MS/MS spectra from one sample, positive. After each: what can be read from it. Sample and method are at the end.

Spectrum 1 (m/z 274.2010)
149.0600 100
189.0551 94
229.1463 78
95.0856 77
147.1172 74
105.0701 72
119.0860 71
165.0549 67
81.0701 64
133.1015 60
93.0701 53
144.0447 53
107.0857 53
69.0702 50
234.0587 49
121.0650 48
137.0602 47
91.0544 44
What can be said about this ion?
Low-mass fragments fit 95.0856 C7H11+, 81.0701 C6H9+, 69.0702 C5H9+. Retention time: 214 s.

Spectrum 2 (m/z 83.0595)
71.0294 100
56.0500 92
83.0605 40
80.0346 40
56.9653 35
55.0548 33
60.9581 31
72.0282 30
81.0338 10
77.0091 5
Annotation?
C4H7N2+; most likely C4H6N2 as [M+H]+. No structure assigned. Much of the strong signal is not assigned to this ion. Retention time: 173 s.

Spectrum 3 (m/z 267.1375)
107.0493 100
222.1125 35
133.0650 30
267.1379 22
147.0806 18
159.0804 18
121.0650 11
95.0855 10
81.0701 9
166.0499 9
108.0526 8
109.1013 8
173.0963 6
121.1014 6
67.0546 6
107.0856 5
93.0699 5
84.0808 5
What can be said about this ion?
C18H19O2+; most likely C18H18O2 as [M+H]+. No structure assigned. Retention time: 196 s.
Structure candidates for C18H18O2 [M+H]+, most likely first: 4b,5,6,10b,11,12-hexahydrochrysene-2,8-diol, Oc1ccc2c(c1)CCC1c3ccc(O)cc3CCC21: 0.07; Oc1ccc2c(c1)CCC1(C2)Cc2ccc(O)cc2C1: 0.05; Oc1ccc2c(c1)CC1(CC2)Cc2ccc(O)cc2C1: 0.04; something else: 0.84
Peak formulas, by exact mass: 67.0546: C5H7+; 81.0701: C6H9+; 93.0699: C7H9+; 95.0855: C7H11+; 107.0493: C7H7O+; 107.0856: C8H11+; 109.1013: C8H13+; 121.0650: C8H9O+; 133.0650: C9H9O+; 147.0806: C10H11O+; 159.0804: C11H11O+; 173.0963: C12H13O+ (C6H6O lost); 267.1379: C18H19O2+ (precursor)

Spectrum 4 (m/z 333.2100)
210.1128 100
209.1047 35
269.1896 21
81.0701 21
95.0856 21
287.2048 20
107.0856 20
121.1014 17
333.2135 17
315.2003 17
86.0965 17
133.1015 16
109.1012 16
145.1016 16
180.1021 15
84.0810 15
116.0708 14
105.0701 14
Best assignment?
Neutral losses: H2O to 315.2003, CH2O2 to 287.2048. Low-mass fragments fit 145.1016 C11H13+, 133.1015 C10H13+, 116.0708 C5H10NO2+, 109.1012 C8H13+, 107.0856 C8H11+, 105.0701 C8H9+, 95.0856 C7H11+, 86.0965 C5H12N+, 84.0810 C5H10N+, 81.0701 C6H9+. Retention time: 193 s.

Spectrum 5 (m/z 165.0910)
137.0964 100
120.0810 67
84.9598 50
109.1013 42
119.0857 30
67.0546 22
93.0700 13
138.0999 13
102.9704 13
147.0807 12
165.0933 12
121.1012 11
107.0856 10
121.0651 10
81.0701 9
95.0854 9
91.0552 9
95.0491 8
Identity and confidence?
Neutral losses: H2O to 147.0807, CO to 137.0964, CH2O2 to 119.0857. Low-mass fragments fit 120.0810 C8H10N+, 119.0857 C9H11+, 109.1013 C8H13+, 107.0856 C8H11+, 95.0854 C7H11+, 93.0700 C7H9+, 91.0552 C7H7+, 81.0701 C6H9+, 67.0546 C5H7+. Retention time: 182 s.

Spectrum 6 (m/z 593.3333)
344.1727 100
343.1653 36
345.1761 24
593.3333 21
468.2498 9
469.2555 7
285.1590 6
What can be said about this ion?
C33H45N4O6+; most likely C33H44N4O6 as [M+H]+. No structure assigned. Retention time: 198 s.
Structure candidates for C33H44N4O6 [M+H]+, most likely first: CCC1=C(C)C(Cc2[nH]c(C=C3N=C(CC4NC(=O)C(C)C4CC)C(C)=C3CCC(=O)O)c(CCC(=O)O)c2C)NC1=O (in silico): 0.16; something else: 0.84
Peak formulas, by exact mass: 285.1590: C17H21N2O2+; 343.1653: C19H23N2O4+; 344.1727: C19H24N2O4+•; 468.2498: C26H34N3O5+; 469.2555: C28H37O6+; 593.3333: C33H45N4O6+ (precursor)

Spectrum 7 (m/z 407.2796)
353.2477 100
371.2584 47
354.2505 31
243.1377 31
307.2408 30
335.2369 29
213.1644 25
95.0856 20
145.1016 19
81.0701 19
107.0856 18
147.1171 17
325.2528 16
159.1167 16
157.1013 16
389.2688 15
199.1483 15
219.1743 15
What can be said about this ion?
[M+H]+ of C24H38O5, probably 3-alpha-7-beta-12-keto, CC(CCC(=O)O)C1CCC2C3C(O)CC4CC(O)CCC4(C)C3CC(=O)C12C. Retention time: 217 s.
Structure candidates for C24H38O5 [M+H]+, most likely first: 3-alpha-7-beta-12-keto, CC(CCC(=O)O)C1CCC2C3C(O)CC4CC(O)CCC4(C)C3CC(=O)C12C: 0.72; something else: 0.28
Peak formulas, by exact mass: 81.0701: C6H9+; 95.0856: C7H11+; 107.0856: C8H11+; 145.1016: C11H13+; 147.1171: C11H15+; 157.1013: C12H13+; 159.1167: C12H15+; 199.1483: C15H19+; 213.1644: C16H21+; 219.1743: C15H23O+; 307.2408: C23H31+; 325.2528: C23H33O+ (CH6O4 lost); 335.2369: C24H31O+ (H8O4 lost); 353.2477: C24H33O2+ (3 H2O lost); 371.2584: C24H35O3+ (2 H2O lost); 389.2688: C24H37O4+ (H2O lost)

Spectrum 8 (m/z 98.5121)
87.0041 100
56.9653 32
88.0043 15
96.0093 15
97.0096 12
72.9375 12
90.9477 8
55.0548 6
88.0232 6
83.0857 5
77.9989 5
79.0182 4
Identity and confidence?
Unassigned. Retention time: 200 s.

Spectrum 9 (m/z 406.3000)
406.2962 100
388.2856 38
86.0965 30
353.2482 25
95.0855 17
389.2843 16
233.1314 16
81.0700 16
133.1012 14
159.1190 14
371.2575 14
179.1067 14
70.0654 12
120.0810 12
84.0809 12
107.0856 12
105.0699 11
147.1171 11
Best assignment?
Low-mass fragments fit 147.1171 C11H15+, 133.1012 C10H13+, 120.0810 C8H10N+, 107.0856 C8H11+, 105.0699 C8H9+, 95.0855 C7H11+, 86.0965 C5H12N+, 84.0809 C5H10N+, 81.0700 C6H9+, 70.0654 C4H8N+. Retention time: 201 s.

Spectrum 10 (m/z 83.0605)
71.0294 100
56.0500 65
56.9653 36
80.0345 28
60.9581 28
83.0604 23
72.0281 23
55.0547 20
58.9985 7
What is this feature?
Composition C4H7N2+; not identified further. This scan alone may not settle the call. Much of the strong signal is not assigned to this ion. Retention time: 201 s.

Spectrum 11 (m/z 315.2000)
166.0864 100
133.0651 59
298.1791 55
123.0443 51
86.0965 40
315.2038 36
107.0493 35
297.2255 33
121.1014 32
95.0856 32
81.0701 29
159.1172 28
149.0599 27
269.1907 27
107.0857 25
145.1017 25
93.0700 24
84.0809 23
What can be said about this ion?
Low-mass fragments fit 107.0857 C8H11+, 95.0856 C7H11+, 93.0700 C7H9+, 86.0965 C5H12N+, 84.0809 C5H10N+, 81.0701 C6H9+. Retention time: 193 s.

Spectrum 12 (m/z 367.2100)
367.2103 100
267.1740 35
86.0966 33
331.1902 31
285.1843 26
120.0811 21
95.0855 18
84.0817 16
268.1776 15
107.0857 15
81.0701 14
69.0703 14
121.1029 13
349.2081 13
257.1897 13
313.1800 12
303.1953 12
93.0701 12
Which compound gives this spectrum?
Neutral losses: 2 H2O to 331.1902, 3 H2O to 313.1800, CH2O2 + H2O to 303.1953. Low-mass fragments fit 120.0811 C8H10N+, 107.0857 C8H11+, 95.0855 C7H11+, 93.0701 C7H9+, 86.0966 C5H12N+, 84.0817 C5H10N+, 81.0701 C6H9+, 69.0703 C5H9+. Retention time: 209 s.

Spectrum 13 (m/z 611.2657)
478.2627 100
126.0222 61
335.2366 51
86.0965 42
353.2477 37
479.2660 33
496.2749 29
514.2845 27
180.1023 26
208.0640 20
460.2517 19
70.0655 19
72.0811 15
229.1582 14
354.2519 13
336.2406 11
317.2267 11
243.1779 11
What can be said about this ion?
C26H47N2O10S2+; most likely C26H43NO10S2 as [M+NH4]+. No structure assigned. Retention time: 211 s.
Peak formulas, by exact mass: 70.0655: C4H8N+; 72.0811: C4H10N+; 86.0965: C5H12N+; 126.0222: C2H8NO3S+; 180.1023: C10H14NO2+; 208.0640: C7H14NO4S+; 229.1582: C16H21O+; 243.1779: C14H27OS+; 460.2517: C22H38NO9+; 496.2749: C23H46NO6S2+; 514.2845: C26H44NO7S+ (H3NO3S lost)

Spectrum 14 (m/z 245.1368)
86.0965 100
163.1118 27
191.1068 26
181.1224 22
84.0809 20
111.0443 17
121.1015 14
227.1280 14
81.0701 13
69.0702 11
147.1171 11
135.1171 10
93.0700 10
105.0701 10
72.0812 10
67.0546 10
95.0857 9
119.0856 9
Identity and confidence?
Neutral losses: 3 H2O to 191.1068, CH2O2 + H2O to 181.1224. Low-mass fragments fit 147.1171 C11H15+, 135.1171 C10H15+, 119.0856 C9H11+, 105.0701 C8H9+, 95.0857 C7H11+, 93.0700 C7H9+, 86.0965 C5H12N+, 84.0809 C5H10N+, 81.0701 C6H9+, 72.0812 C4H10N+, 69.0702 C5H9+, 67.0546 C5H7+. Retention time: 186 s.

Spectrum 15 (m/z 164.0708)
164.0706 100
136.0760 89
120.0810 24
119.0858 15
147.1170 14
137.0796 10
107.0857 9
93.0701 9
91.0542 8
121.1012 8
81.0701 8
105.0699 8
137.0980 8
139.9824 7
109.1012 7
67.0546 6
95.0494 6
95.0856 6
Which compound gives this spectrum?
Tentative composition C9H10NO2+. Retention time: 176 s.
Peak formulas, by exact mass: 67.0546: C5H7+ (C4H3NO2 lost); 81.0701: C6H9+ (C3HNO2 lost); 91.0542: C7H7+ (C2H3NO2 lost); 93.0701: C7H9+ (C2HNO2 lost); 95.0494: C6H7O+ (C3H3NO lost); 105.0699: C8H9+ (CHNO2 lost); 120.0810: C8H10N+ (CO2 lost); 136.0760: C8H10NO+ (CO lost); 164.0706: C9H10NO2+ (precursor)

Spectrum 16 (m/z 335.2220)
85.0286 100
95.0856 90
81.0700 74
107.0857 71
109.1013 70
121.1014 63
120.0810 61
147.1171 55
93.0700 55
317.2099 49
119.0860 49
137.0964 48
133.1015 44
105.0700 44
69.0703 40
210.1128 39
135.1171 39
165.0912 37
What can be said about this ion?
Low-mass fragments fit 147.1171 C11H15+, 135.1171 C10H15+, 133.1015 C10H13+, 120.0810 C8H10N+, 119.0860 C9H11+, 109.1013 C8H13+, 107.0857 C8H11+, 105.0700 C8H9+, 95.0856 C7H11+, 93.0700 C7H9+, 85.0286 C4H5O2+, 81.0700 C6H9+, 69.0703 C5H9+. Retention time: 204 s.

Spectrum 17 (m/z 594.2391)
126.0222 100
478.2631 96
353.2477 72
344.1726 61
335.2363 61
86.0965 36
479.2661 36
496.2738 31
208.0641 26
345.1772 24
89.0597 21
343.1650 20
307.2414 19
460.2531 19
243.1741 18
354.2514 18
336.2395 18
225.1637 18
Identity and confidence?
C26H44NO10S2+; most likely C26H43NO10S2 as [M+H]+. No structure assigned. Retention time: 208 s.
Peak formulas, by exact mass: 86.0965: C5H12N+; 89.0597: C4H9O2+; 126.0222: C2H8NO3S+; 208.0641: C7H14NO4S+; 225.1637: C17H21+; 243.1741: C17H23O+; 307.2414: C23H31+; 335.2363: C24H31O+; 353.2477: C24H33O2+; 496.2738: C26H42NO6S+ (H2O4S lost)

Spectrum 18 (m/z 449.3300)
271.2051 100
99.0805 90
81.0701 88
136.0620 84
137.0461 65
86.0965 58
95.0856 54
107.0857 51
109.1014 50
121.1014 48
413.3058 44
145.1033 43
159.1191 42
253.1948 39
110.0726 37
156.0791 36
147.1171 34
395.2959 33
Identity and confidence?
Low-mass fragments fit 147.1171 C11H15+, 109.1014 C8H13+, 107.0857 C8H11+, 95.0856 C7H11+, 86.0965 C5H12N+, 81.0701 C6H9+. Retention time: 211 s.

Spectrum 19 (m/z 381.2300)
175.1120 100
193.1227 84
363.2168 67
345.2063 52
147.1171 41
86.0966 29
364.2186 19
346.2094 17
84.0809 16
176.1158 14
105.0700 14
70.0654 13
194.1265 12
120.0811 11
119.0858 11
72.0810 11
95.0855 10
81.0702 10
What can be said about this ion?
Low-mass fragments fit 147.1171 C11H15+, 120.0811 C8H10N+, 119.0858 C9H11+, 105.0700 C8H9+, 95.0855 C7H11+, 86.0966 C5H12N+, 84.0809 C5H10N+, 81.0702 C6H9+, 72.0810 C4H10N+, 70.0654 C4H8N+. Retention time: 189 s.

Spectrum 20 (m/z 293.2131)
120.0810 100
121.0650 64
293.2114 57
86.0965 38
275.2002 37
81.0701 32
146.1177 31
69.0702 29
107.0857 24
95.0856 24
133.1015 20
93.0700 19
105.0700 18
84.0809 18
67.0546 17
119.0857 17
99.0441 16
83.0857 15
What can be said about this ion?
Low-mass fragments fit 133.1015 C10H13+, 119.0857 C9H11+, 107.0857 C8H11+, 105.0700 C8H9+, 95.0856 C7H11+, 93.0700 C7H9+, 86.0965 C5H12N+, 84.0809 C5H10N+, 83.0857 C6H11+, 81.0701 C6H9+, 69.0702 C5H9+, 67.0546 C5H7+. Retention time: 174 s.

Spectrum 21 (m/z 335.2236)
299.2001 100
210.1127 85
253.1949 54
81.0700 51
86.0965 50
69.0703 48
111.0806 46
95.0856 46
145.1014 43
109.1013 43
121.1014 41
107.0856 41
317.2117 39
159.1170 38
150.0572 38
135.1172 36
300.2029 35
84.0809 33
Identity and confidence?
Neutral losses: H2O to 317.2117. Low-mass fragments fit 159.1170 C12H15+, 145.1014 C11H13+, 135.1172 C10H15+, 109.1013 C8H13+, 107.0856 C8H11+, 95.0856 C7H11+, 86.0965 C5H12N+, 84.0809 C5H10N+, 81.0700 C6H9+, 69.0703 C5H9+. Retention time: 181 s.

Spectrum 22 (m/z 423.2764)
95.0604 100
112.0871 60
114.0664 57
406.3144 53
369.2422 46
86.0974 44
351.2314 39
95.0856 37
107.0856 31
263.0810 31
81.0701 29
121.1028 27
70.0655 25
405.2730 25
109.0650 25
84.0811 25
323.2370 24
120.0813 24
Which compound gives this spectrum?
Low-mass fragments fit 120.0813 C8H10N+, 107.0856 C8H11+, 95.0856 C7H11+, 95.0604 C5H7N2+, 86.0974 C5H12N+, 84.0811 C5H10N+, 81.0701 C6H9+, 70.0655 C4H8N+. Retention time: 210 s.

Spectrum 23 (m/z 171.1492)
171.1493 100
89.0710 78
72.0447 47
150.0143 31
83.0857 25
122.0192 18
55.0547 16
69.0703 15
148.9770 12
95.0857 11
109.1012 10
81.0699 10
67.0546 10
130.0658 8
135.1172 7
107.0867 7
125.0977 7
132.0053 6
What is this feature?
Tentatively 3-Cyclohexyl-1,1-dimethylurea, CN(C)C(=O)NC1CCCCC1 (C9H18N2O, [M+H]+). Retention time: 202 s.
Structure candidates for C9H18N2O [M+H]+, most likely first: 3-Cyclohexyl-1,1-dimethylurea, CN(C)C(=O)NC1CCCCC1: 0.60; something else: 0.40
Peak formulas, by exact mass: 55.0547: C4H7+; 67.0546: C5H7+; 69.0703: C5H9+; 72.0447: C3H6NO+ (C6H13N lost); 81.0699: C6H9+ (C3H10N2O lost); 83.0857: C6H11+ (C3H8N2O lost); 89.0710: C3H9N2O+ (C6H10 lost); 95.0857: C7H11+ (C2H8N2O lost); 107.0867: C8H11+ (CH8N2O lost); 109.1012: C8H13+ (CH6N2O lost); 171.1493: C9H19N2O+ (precursor)

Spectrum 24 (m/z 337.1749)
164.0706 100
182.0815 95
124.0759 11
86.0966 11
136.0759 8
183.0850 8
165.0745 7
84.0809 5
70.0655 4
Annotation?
Tentative composition C17H25N2O5+. Another ion of the same compound would help confirm this. Retention time: 173 s.
Peak formulas, by exact mass: 70.0655: C4H8N+; 84.0809: C5H10N+; 86.0966: C5H12N+; 124.0759: C7H10NO+; 136.0759: C8H10NO+; 164.0706: C9H10NO2+; 182.0815: C9H12NO3+

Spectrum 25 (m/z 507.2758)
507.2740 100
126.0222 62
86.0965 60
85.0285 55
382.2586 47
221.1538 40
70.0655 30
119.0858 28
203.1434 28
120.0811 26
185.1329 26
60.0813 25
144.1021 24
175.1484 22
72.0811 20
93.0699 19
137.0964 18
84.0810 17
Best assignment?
C23H43N2O8S+; most likely C23H42N2O8S as [M+H]+. No structure assigned. Retention time: 192 s.
Structure candidates for C23H42N2O8S [M+H]+, most likely first: C[N+](C)(C)CC(CC(=O)[O-])OC(=O)CCCCCCCC=CCCCC(=O)NCCS(=O)(=O)O (in silico): 0.11; something else: 0.89
Peak formulas, by exact mass: 60.0813: C3H10N+; 70.0655: C4H8N+; 72.0811: C4H10N+; 84.0810: C5H10N+; 85.0285: C4H5O2+; 86.0965: C5H12N+; 93.0699: C7H9+; 119.0858: C9H11+; 120.0811: C8H10N+; 126.0222: C2H8NO3S+; 137.0964: C9H13O+; 144.1021: C7H14NO2+; 175.1484: C13H19+; 185.1329: C14H17+; 203.1434: C14H19O+; 221.1538: C14H21O2+; 382.2586: C21H36NO5+; 507.2740: C23H43N2O8S+ (precursor)

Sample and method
Species: Mus musculus
Instrument: Q Exactive
Study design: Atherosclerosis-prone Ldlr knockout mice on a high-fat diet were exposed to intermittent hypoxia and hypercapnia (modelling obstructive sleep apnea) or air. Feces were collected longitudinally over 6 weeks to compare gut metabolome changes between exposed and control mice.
Treatment: intermittent hypoxia and hypercapnia
Method: RPLC positive mode Q Exactive
Material: feces
Medium: high-fat diet
Time: age 10 weeks
Health: obstructive sleep apnea model
Genotype: Ldlr knockout
Data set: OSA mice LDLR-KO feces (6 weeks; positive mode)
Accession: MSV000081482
